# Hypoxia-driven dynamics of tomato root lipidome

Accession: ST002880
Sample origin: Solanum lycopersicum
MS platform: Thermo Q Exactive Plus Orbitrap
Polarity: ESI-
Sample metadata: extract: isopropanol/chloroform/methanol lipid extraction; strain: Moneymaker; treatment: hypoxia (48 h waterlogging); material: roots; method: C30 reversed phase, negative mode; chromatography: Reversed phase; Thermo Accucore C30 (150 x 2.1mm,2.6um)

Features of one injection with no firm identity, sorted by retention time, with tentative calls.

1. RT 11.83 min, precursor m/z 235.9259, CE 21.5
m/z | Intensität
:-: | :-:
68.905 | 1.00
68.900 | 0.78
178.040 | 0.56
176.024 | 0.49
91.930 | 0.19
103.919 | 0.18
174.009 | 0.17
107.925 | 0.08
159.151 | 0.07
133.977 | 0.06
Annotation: Likely inorganic or metal-containing ion. This scan alone may not settle the call.

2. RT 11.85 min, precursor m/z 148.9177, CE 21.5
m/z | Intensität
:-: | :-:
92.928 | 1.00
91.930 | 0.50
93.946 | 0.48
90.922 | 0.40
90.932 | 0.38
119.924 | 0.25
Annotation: Likely inorganic or metal-containing ion.

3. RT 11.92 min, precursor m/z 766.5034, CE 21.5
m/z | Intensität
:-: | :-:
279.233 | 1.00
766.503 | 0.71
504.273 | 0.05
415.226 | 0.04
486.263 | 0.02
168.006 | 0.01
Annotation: C42H73NO9P-; most likely C42H74NO9P as [M-H]-. No structure assigned. Likely class: Glycerophospholipids.
Ranked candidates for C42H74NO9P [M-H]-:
  CCCCCC=CCC=CCCCCCCCC(=O)OCC(COP(=O)(O)OCCNC=O)OC(=O)CCCCCCCC=CCC=CCCCCC (in silico) (0.15)
  something else (0.85)
Peak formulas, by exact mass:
  766.503: C42H73NO9P- precursor
  504.273: C24H43NO8P-
  415.226: C21H36O6P-
  279.233: C18H31O2-

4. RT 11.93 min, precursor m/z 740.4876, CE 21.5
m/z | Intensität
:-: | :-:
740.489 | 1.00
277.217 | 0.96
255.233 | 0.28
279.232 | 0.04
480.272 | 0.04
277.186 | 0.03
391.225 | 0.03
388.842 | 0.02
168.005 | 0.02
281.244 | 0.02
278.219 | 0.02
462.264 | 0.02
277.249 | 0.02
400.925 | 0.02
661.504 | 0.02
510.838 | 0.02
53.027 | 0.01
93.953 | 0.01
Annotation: [M-H]- of C40H72NO9P; a weak lead is CCC=CCC=CCC=CCCCCCCCCCC(=O)OCC(COP(=O)(O)OCCNC(=O)CCCCCCCCCCC)OC(=O)CC or something close to it.
Peak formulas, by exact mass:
  740.489: C40H71NO9P- precursor
  277.217: C18H29O2-
  255.233: C16H31O2-

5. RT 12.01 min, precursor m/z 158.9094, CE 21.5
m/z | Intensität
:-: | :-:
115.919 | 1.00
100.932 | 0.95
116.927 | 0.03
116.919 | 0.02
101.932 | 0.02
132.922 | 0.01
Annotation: Likely inorganic or metal-containing ion. The spectrum may be mixed.

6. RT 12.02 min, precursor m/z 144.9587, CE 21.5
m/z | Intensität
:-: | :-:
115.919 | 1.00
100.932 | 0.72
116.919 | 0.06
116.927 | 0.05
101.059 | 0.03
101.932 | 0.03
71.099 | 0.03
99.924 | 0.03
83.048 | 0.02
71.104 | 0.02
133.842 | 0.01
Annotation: Likely inorganic or metal-containing ion. The spectrum may be mixed.

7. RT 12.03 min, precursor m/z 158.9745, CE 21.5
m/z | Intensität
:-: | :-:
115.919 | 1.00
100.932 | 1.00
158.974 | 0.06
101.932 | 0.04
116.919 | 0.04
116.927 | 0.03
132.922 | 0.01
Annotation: Likely inorganic or metal-containing ion.

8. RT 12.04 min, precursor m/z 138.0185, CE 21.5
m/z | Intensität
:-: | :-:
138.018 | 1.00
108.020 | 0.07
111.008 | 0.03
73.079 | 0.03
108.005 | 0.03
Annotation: Likely inorganic or metal-containing ion. This scan alone may not settle the call.

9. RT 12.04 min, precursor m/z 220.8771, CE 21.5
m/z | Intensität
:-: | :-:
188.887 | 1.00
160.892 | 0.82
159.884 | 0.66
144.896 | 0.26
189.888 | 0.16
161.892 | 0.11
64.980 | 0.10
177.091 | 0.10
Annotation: Likely inorganic or metal-containing ion.

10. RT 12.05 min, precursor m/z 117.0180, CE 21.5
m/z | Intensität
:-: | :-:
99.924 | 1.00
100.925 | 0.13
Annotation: Likely inorganic or metal-containing ion. This scan alone may not settle the call. The spectrum may be mixed.

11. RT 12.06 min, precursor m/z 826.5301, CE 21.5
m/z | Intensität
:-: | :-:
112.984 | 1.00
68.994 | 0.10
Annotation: The ion is C42H75F3NO11-. This ion alone may not settle the call.

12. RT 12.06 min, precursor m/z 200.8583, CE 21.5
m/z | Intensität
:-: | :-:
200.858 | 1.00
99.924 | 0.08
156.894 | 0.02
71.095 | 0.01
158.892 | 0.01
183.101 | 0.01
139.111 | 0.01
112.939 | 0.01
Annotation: Likely inorganic or metal-containing ion.

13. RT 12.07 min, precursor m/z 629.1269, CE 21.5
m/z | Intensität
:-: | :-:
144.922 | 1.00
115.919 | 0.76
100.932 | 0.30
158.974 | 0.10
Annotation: Likely inorganic or metal-containing ion. This scan alone may not settle the call.

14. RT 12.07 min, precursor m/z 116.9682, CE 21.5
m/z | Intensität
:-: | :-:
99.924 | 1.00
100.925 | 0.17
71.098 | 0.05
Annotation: Likely inorganic or metal-containing ion. This scan alone may not settle the call. The spectrum may be mixed.

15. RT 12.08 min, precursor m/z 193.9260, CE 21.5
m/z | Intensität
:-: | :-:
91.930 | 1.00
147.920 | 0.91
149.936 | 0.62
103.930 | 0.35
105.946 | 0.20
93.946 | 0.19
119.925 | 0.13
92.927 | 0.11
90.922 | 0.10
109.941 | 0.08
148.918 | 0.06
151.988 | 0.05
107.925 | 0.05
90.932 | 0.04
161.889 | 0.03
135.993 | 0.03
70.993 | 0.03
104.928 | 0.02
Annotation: Likely inorganic or metal-containing ion.

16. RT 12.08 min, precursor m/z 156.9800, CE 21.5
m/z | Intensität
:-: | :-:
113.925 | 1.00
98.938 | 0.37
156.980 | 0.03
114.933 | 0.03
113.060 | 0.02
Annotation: Likely inorganic or metal-containing ion.

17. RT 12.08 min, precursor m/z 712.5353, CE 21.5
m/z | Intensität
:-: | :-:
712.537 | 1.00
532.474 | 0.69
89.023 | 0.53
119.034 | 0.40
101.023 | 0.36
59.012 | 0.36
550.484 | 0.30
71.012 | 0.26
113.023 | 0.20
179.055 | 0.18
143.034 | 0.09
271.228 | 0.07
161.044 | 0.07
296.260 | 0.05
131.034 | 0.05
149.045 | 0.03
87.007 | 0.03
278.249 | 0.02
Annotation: The ion is C40H74NO9-.

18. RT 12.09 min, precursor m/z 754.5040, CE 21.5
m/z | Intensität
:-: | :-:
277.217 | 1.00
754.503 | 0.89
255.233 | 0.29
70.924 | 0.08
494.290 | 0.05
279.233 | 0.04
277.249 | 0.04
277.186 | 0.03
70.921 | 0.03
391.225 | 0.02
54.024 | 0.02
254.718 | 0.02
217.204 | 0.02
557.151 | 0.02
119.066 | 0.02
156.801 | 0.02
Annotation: C41H73NO9P-; most likely C41H74NO9P as [M-H]-. No structure assigned.
Ranked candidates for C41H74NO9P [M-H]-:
  CCC=CCC=CCC=CCCCCCCCC(=O)OC(COC(=O)CCCCCCCCCCCCCCC)COP(=O)(O)OCCNC(C)=O (in silico) (0.08)
  CCC=CCC=CCC=CCCCCCCCC(=O)OCC(COP(=O)(O)OCCNC(=O)CCCCC)OC(=O)CCCCCCCCCCC (0.05)
  something else (0.87)
Peak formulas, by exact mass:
  754.503: C41H73NO9P- precursor
  494.290: C23H45NO8P-
  279.233: C18H31O2-
  277.217: C18H29O2-
  255.233: C16H31O2-

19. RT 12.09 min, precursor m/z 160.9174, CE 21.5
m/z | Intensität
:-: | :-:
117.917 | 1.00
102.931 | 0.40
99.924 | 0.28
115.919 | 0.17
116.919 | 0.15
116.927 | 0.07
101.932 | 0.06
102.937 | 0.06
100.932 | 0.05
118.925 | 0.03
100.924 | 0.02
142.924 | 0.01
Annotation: Likely inorganic or metal-containing ion. The spectrum may be mixed.

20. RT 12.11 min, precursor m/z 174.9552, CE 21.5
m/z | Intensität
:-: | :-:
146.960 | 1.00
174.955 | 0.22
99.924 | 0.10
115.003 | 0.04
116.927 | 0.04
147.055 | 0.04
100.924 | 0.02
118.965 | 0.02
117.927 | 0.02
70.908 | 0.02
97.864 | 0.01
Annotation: Likely inorganic or metal-containing ion.

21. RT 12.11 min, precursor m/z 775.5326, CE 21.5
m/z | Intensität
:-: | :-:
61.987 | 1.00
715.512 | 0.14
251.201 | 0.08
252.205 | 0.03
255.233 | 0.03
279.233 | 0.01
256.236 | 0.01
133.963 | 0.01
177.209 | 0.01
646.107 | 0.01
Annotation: The ion is C41H77NO10P-. What was isolated is the M+1 isotope of that ion.

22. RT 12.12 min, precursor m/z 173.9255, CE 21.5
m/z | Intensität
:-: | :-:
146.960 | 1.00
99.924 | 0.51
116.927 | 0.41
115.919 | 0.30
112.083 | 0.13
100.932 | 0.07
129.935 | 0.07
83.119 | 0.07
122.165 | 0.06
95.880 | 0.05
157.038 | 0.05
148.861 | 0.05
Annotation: Likely inorganic or metal-containing ion.

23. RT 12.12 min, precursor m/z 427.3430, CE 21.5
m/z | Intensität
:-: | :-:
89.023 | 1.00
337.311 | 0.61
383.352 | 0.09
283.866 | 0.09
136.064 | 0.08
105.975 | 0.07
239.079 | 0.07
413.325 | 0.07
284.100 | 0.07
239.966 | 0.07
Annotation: Tentative composition C25H47O5-.

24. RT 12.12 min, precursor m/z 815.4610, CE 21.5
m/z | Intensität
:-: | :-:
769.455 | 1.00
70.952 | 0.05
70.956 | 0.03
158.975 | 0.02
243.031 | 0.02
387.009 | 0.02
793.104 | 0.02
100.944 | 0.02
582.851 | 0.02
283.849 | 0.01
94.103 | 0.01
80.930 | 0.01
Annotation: Tentative composition C45H67O13-. This scan alone may not settle the call.
Peak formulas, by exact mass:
  769.455: C44H65O11-

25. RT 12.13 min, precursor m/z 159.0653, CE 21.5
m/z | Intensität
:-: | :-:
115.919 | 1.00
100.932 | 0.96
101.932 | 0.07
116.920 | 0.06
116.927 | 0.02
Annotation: Likely inorganic or metal-containing ion. The spectrum may be mixed.
